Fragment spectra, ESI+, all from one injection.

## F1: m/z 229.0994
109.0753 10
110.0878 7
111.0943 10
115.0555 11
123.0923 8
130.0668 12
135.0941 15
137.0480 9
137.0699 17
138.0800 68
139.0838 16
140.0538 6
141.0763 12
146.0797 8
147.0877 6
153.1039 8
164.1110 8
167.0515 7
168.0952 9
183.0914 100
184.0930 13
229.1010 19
Fragments with one fitting formula: 153.1039 C8H13N2O+, 123.0923 C7H11N2+, 115.0555 C9H7+. Formula: undetermined. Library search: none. Elutes at 147 s.

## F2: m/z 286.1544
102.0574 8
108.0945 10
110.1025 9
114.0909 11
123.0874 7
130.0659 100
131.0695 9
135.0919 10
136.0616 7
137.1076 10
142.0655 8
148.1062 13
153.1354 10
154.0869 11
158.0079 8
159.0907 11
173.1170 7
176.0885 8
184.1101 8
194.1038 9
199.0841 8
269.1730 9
Ion formula probably C16H20N3O2+. Elutes at 201 s.
Annotated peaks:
114.0909 C6H12NO+
130.0659 C9H8N+
135.0919 C8H11N2+
137.1076 C8H13N2+
142.0655 C10H8N+
154.0869 C8H12NO2+
159.0907 C10H11N2+
184.1101 C8H14N3O2+

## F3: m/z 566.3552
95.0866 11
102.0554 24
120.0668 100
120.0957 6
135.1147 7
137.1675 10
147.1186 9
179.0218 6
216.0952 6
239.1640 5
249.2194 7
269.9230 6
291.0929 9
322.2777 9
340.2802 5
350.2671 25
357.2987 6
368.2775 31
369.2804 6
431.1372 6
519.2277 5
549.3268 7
Fragments with one fitting formula: 102.0554 C4H8NO2+, 95.0866 C7H11+. Formula: undetermined. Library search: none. Elutes at 232 s.

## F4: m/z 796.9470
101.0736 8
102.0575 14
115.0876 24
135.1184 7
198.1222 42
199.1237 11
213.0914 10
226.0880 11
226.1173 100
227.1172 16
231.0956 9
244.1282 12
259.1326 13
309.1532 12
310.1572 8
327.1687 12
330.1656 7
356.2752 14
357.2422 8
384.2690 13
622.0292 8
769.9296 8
Fragments with one fitting formula: 135.1184 C10H15+, 115.0876 C5H11N2O+. Formula: undetermined. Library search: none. Elutes at 327 s.

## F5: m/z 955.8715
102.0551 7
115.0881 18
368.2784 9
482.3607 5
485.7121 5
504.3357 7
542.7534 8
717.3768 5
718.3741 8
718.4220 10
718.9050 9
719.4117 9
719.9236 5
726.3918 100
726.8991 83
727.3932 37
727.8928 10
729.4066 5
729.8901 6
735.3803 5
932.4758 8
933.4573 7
Fragments with one fitting formula: 115.0881 C5H11N2O+, 102.0551 C4H8NO2+. Formula: undetermined. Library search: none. Elutes at 352 s.

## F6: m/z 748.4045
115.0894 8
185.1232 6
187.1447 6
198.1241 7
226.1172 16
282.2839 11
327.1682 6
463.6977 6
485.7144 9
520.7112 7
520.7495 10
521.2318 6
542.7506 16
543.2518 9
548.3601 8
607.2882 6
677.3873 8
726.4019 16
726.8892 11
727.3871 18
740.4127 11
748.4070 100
Formula: undetermined. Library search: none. Elutes at 356 s.

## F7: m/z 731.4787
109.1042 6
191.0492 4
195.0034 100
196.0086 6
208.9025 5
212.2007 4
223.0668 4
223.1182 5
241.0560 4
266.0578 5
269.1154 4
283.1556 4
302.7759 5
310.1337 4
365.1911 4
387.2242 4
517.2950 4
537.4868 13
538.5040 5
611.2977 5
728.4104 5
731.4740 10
Ion C37H73NaO10P+, likely [M+Na]+ of C37H73O10P; structure open. Class: Glycerophospholipids. Elutes at 539 s.
Annotated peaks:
195.0034 C3H9NaO6P+
223.1182 C9H19O6+

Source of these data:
Organism or sample type: Bacillus subtilis
Mass spectrometer: maXis
Genotype: morphotype S
Strain: EA-CB0015
Dataset: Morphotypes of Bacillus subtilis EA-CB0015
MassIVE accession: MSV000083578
